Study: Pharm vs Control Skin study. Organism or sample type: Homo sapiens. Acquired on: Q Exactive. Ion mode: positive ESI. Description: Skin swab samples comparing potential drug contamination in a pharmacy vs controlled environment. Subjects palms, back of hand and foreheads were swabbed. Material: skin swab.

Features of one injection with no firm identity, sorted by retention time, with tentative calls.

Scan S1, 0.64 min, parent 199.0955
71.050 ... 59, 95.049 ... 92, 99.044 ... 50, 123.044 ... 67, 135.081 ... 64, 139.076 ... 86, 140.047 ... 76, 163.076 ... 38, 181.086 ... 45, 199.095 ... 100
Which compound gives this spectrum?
Neutral losses: H2O to 181.086, 2 H2O to 163.076, C2H4O2 to 139.076, CH2O2 + H2O to 135.081. By mass alone: 139.076 C8H11O2+, 135.081 C9H11O+, 123.044 C7H7O2+, 99.044 C5H7O2+, 95.049 C6H7O+, 71.050 C4H7O+.

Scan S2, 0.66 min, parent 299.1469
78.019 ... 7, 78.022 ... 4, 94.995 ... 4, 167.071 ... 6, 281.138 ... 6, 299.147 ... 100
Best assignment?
Tentative composition C13H24NaO6+. This scan alone may not settle the call.

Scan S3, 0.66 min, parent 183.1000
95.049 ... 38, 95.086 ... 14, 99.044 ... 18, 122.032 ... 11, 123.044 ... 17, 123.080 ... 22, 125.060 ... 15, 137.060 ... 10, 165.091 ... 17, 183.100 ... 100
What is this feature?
By mass alone: 137.060 C8H9O2+, 125.060 C7H9O2+, 123.044 C7H7O2+, 99.044 C5H7O2+, 95.086 C7H11+, 95.049 C6H7O+.

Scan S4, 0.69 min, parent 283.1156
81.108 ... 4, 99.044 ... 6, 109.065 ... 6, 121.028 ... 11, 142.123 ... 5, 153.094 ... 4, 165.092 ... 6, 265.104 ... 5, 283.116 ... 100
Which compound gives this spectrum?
Tentative composition C12H20NaO6+. (p = 0.74).
Peak formulas, by exact mass: 99.044 C5H7O2+; 109.065 C7H9O+; 121.028 C7H5O2+; 165.092 C10H13O2+; 265.104 C12H18NaO5+; 283.116 C12H20NaO6+ precursor

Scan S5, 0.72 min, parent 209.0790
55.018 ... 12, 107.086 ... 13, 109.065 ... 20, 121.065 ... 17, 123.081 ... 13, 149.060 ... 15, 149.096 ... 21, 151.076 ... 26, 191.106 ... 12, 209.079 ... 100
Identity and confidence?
Likely formula C9H14O4 ([M+Na]+, ion C9H14NaO4+). This ion alone may not settle the call. (p = 0.70).
Peak formulas, by exact mass: 55.018 C3H3O+; 107.086 C8H11+; 109.065 C7H9O+; 121.065 C8H9O+; 149.060 C9H9O2+; 151.076 C9H11O2+; 209.079 C9H14NaO4+ precursor

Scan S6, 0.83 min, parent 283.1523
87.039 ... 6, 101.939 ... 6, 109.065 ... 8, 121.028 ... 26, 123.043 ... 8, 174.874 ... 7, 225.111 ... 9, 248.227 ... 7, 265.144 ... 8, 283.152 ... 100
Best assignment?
Tentative composition C13H24NaO5+. This scan alone may not settle the call.

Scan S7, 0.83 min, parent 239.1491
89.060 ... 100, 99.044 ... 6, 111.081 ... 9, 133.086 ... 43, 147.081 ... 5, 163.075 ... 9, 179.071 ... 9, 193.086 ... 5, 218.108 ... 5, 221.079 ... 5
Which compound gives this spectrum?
[M+H]+ of C10H22O6; best candidate, uncertain: pentaethylene glycol, OCCOCCOCCOCCOCCO. (p = 0.51).
Ranked candidates for C10H22O6 [M+H]+: pentaethylene glycol, OCCOCCOCCOCCOCCO (51%); something else (49%)
Peak formulas, by exact mass: 89.060 C4H9O2+; 99.044 C5H7O2+; 111.081 C7H11O+; 133.086 C6H13O3+

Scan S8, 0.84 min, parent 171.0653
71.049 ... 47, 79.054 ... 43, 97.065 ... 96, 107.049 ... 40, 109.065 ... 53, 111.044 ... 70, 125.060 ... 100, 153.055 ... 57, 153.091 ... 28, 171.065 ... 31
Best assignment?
Likely formula C8H10O4 ([M+H]+, ion C8H11O4+). (p = 0.77).
Ranked candidates for C8H10O4 [M+H]+: 3,4-dihydroxyphenylglycol, OCC(O)c1ccc(O)c(O)c1 (7%); 1,6-dihydroxy-2-methylcyclohexa-2,4-dienecarboxylic acid, CC1=CC=CC(O)C1(O)C(=O)O (3%); something else (90%)
Peak formulas, by exact mass: 71.049 C4H7O+; 79.054 C6H7+; 97.065 C6H9O+; 107.049 C7H7O+; 109.065 C7H9O+; 111.044 C6H7O2+; 125.060 C7H9O2+; 153.055 C8H9O3+; 171.065 C8H11O4+ precursor

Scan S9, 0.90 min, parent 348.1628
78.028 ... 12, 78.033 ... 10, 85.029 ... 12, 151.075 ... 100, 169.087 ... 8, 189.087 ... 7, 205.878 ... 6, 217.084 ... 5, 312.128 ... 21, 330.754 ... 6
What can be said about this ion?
By mass alone: 151.075 C9H11O2+, 85.029 C4H5O2+.

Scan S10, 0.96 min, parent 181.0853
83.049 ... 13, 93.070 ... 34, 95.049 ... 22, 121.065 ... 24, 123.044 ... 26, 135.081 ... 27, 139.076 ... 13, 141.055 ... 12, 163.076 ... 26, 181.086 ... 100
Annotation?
Neutral losses: H2O to 163.076, C2H2O to 139.076, CH2O2 to 135.081, C2H4O2 to 121.065. By mass alone: 141.055 C7H9O3+, 139.076 C8H11O2+, 135.081 C9H11O+, 123.044 C7H7O2+, 121.065 C8H9O+, 95.049 C6H7O+, 93.070 C7H9+, 83.049 C5H7O+.

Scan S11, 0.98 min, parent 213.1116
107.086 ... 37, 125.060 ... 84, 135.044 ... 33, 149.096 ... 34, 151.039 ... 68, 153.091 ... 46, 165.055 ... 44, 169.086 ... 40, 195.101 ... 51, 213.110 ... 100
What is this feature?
Neutral losses: H2O to 195.101, C2H4O2 to 153.091, CH2O2 + H2O to 149.096. By mass alone: 169.086 C9H13O3+, 153.091 C9H13O2+, 149.096 C10H13O+, 125.060 C7H9O2+, 107.086 C8H11+.

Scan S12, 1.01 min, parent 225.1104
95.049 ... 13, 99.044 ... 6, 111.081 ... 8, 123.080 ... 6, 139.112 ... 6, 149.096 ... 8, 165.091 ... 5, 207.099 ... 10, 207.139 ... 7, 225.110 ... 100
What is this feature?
Tentative composition C10H18NaO4+. The call may need more than this one scan. (p = 0.71).
Peak formulas, by exact mass: 95.049 C6H7O+; 99.044 C5H7O2+; 111.081 C7H11O+; 139.112 C9H15O+; 149.096 C10H13O+; 165.091 C10H13O2+; 207.099 C10H16NaO3+; 225.110 C10H18NaO4+ precursor

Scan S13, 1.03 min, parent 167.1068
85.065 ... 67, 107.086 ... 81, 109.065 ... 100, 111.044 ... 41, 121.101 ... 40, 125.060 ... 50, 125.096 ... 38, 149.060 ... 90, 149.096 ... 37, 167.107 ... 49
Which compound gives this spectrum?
Likely formula C10H14O2 ([M+H]+, ion C10H15O2+). (p = 0.85).
Peak formulas, by exact mass: 85.065 C5H9O+; 107.086 C8H11+; 109.065 C7H9O+; 111.044 C6H7O2+; 121.101 C9H13+; 125.060 C7H9O2+; 125.096 C8H13O+; 149.096 C10H13O+; 167.107 C10H15O2+ precursor

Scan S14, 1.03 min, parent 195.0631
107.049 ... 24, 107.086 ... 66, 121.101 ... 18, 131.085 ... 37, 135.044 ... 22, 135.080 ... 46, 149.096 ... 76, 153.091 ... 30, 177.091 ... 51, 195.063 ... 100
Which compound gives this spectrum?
Tentative composition C8H12NaO4+.

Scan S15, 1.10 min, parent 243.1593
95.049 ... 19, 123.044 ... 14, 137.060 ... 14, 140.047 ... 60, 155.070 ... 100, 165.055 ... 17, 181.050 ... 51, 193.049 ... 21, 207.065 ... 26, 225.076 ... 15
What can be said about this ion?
Tentative composition C13H23O4+. (p = 0.77).
Peak formulas, by exact mass: 95.049 C6H7O+; 123.044 C7H7O2+; 140.047 C7H8O3+•; 155.070 C8H11O3+

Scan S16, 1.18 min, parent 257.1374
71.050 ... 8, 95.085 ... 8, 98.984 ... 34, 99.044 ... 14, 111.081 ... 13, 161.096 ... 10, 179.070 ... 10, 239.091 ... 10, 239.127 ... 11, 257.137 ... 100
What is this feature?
Neutral losses: H2O to 239.127, C6H10O4 to 111.081, C6H10O5 to 95.085. By mass alone: 111.081 C7H11O+, 99.044 C5H7O2+, 95.085 C7H11+, 71.050 C4H7O+.

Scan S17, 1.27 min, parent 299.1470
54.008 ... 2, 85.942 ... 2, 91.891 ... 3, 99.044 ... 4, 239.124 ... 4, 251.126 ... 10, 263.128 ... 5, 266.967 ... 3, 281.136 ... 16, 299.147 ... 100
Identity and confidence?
Likely formula C13H24O6 ([M+Na]+, ion C13H24NaO6+). (p = 0.88).
Peak formulas, by exact mass: 99.044 C5H7O2+; 251.126 C12H20NaO4+; 281.136 C13H22NaO5+; 299.147 C13H24NaO6+ precursor

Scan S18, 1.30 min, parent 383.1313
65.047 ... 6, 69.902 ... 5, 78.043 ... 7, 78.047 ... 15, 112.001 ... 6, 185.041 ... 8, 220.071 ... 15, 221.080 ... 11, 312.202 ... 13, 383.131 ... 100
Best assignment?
Tentative composition C16H24NaO9+. (p = 0.77).
Peak formulas, by exact mass: 78.047 C6H6+•; 185.041 C6H10NaO5+; 220.071 C10H13NaO4+•; 221.080 C10H14NaO4+; 383.131 C16H24NaO9+ precursor

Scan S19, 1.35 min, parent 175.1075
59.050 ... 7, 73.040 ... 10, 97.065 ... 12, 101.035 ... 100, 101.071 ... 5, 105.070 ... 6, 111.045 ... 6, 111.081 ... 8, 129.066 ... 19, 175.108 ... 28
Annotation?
Likely formula C7H14N2O3 ([M+H]+, ion C7H15N2O3+). (p = 0.83).
Ranked candidates for C7H14N2O3 [M+H]+: 4,5-diethoxyimidazolidin-2-one, CCOC1NC(=O)NC1OCC (34%); something else (66%)
Peak formulas, by exact mass: 59.050 C3H7O+; 73.040 C2H5N2O+; 97.065 C6H9O+; 101.035 C3H5N2O2+; 101.071 C4H9N2O+; 111.045 C6H7O2+; 129.066 C5H9N2O2+; 175.108 C7H15N2O3+ precursor

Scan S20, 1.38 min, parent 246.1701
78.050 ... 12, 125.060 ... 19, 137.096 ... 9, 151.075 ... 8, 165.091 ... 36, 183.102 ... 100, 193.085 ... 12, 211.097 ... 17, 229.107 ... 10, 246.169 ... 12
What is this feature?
Likely formula C12H20O4 ([M+NH4]+, ion C12H24NO4+). (p = 0.89).
Peak formulas, by exact mass: 125.060 C7H9O2+; 137.096 C9H13O+; 151.075 C9H11O2+; 165.091 C10H13O2+; 183.102 C10H15O3+; 246.169 C12H24NO4+ precursor

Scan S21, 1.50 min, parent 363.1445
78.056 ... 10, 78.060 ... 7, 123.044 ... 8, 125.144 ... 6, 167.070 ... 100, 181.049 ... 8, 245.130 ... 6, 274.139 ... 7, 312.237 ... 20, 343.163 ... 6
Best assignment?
Likely formula C19H22O7 ([M+H]+, ion C19H23O7+). This scan alone may not settle the call. (p = 0.91).
Peak formulas, by exact mass: 123.044 C7H7O2+; 167.070 C9H11O3+; 181.049 C9H9O4+

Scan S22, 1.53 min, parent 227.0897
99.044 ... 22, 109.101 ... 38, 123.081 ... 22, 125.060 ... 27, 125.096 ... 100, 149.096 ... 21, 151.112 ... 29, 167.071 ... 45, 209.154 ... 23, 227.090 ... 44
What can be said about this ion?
By mass alone: 149.096 C10H13O+, 125.096 C8H13O+, 125.060 C7H9O2+, 109.101 C8H13+, 99.044 C5H7O2+. Ranked ion formulas (unconfirmed): C9H16NaO5+, score 0.16.

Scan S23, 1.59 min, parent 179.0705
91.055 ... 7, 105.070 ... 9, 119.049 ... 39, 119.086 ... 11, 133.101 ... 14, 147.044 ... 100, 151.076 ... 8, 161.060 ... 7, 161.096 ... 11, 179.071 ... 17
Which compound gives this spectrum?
Tentatively Methyl 4-hydroxycinnamate, COC(=O)C=Cc1ccc(O)cc1 or a related isomer (C10H10O3, [M+H]+). (p = 0.53).
Ranked candidates for C10H10O3 [M+H]+: Methyl 4-hydroxycinnamate, COC(=O)C=Cc1ccc(O)cc1 (39%); Coniferyl aldehyde, COc1cc(C=CC=O)ccc1O (7%); something else (54%)
Peak formulas, by exact mass: 91.055 C7H7+; 105.070 C8H9+; 119.049 C8H7O+; 147.044 C9H7O2+; 151.076 C9H11O2+; 161.060 C10H9O2+; 179.071 C10H11O3+ precursor

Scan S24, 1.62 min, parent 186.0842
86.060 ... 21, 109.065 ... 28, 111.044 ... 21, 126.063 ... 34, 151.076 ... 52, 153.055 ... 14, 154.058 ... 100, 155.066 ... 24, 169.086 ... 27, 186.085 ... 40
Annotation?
Ion formula C9H13O4+; adduct and structure open. The selected precursor is its M+1 isotope peak.

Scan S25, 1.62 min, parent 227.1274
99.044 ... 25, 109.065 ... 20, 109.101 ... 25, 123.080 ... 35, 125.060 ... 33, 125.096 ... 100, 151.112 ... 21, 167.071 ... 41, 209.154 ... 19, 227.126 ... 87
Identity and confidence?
Ranked ion formulas (unconfirmed): C12H19O4+, score 0.82. Top candidate: [M+H]+ of C12H18O4. If C12H19O4+: fragment formulas: 167.071 C9H11O3+, 151.112 C10H15O+, 125.096 C8H13O+, 125.060 C7H9O2+, 109.101 C8H13+, 109.065 C7H9O+, 99.044 C5H7O2+.

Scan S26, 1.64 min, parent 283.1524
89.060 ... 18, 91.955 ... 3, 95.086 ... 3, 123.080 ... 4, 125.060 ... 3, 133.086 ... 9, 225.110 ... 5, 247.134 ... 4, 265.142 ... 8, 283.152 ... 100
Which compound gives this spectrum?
Tentative composition C13H24NaO5+. (p = 0.87).
Peak formulas, by exact mass: 89.060 C4H9O2+; 95.086 C7H11+; 125.060 C7H9O2+; 133.086 C6H13O3+; 225.110 C10H18NaO4+; 265.142 C13H22NaO4+; 283.152 C13H24NaO5+ precursor

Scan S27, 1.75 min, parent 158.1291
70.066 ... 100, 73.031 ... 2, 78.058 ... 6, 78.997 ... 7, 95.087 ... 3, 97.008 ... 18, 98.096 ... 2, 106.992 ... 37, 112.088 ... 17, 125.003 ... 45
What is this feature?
Tentative composition C7H16N3O+. (p = 0.57).
Peak formulas, by exact mass: 70.066 C4H8N+; 112.088 C5H10N3+

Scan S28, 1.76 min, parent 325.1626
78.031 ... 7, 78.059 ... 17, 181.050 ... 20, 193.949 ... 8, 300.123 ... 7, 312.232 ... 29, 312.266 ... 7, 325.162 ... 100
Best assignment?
Tentative composition C15H26NaO6+. This scan alone may not settle the call.

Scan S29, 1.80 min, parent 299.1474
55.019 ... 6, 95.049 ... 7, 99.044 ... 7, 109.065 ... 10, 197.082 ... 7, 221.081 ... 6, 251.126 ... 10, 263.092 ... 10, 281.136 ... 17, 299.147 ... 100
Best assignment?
Tentative composition C13H24NaO6+. This scan alone may not settle the call. (p = 0.70).
Peak formulas, by exact mass: 55.019 C3H3O+; 95.049 C6H7O+; 99.044 C5H7O2+; 109.065 C7H9O+; 197.082 C10H13O4+; 251.126 C12H20NaO4+; 281.136 C13H22NaO5+; 299.147 C13H24NaO6+ precursor

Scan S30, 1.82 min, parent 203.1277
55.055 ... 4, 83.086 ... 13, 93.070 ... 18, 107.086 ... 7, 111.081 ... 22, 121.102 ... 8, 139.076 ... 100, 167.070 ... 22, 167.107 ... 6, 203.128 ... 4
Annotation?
Tentatively Sebacic acid, O=C(O)CCCCCCCCC(=O)O or a related isomer (C10H18O4, [M+H]+). (p = 0.52).
Ranked candidates for C10H18O4 [M+H]+: Sebacic acid, O=C(O)CCCCCCCCC(=O)O (43%); something else (57%)
Peak formulas, by exact mass: 55.055 C4H7+; 83.086 C6H11+; 93.070 C7H9+; 107.086 C8H11+; 111.081 C7H11O+; 121.102 C9H13+; 139.076 C8H11O2+; 167.107 C10H15O2+; 203.128 C10H19O4+ precursor

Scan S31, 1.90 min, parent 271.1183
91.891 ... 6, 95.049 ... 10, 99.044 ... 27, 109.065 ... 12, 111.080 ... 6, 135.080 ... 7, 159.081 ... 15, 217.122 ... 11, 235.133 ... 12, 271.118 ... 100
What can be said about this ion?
Neutral losses: C6H10O5 to 109.065. By mass alone: 135.080 C9H11O+, 111.080 C7H11O+, 109.065 C7H9O+, 99.044 C5H7O2+, 95.049 C6H7O+. Ranked ion formulas (unconfirmed): C13H19O6+, score 0.46.

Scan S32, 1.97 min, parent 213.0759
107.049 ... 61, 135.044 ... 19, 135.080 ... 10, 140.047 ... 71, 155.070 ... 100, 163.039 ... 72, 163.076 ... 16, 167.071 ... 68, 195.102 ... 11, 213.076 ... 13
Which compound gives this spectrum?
[M+H]+ of C10H12O5; best candidate, uncertain: Danielone, COc1cc(C(=O)CO)cc(OC)c1O. (p = 0.67).
Ranked candidates for C10H12O5 [M+H]+: Danielone, COc1cc(C(=O)CO)cc(OC)c1O (67%); something else (33%)
Peak formulas, by exact mass: 107.049 C7H7O+; 135.044 C8H7O2+; 135.080 C9H11O+; 140.047 C7H8O3+•; 155.070 C8H11O3+; 163.039 C9H7O3+; 167.071 C9H11O3+; 213.076 C10H13O5+ precursor

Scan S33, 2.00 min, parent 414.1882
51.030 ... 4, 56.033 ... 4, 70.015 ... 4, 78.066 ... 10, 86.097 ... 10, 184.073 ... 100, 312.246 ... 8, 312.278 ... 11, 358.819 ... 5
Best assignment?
A weak lead: LPC 8:1;O2, C16H32NO9P, [M+H]+. This scan alone may not settle the call. (p = 0.65).
Peak formulas, by exact mass: 86.097 C5H12N+; 184.073 C5H15NO4P+

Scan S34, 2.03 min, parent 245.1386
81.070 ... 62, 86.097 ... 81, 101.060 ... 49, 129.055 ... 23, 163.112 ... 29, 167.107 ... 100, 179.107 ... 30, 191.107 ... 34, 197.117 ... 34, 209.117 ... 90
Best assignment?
Neutral losses: 2 H2O to 209.117, 3 H2O to 191.107. By mass alone: 167.107 C10H15O2+, 129.055 C6H9O3+, 101.060 C5H9O2+, 86.097 C5H12N+, 81.070 C6H9+.
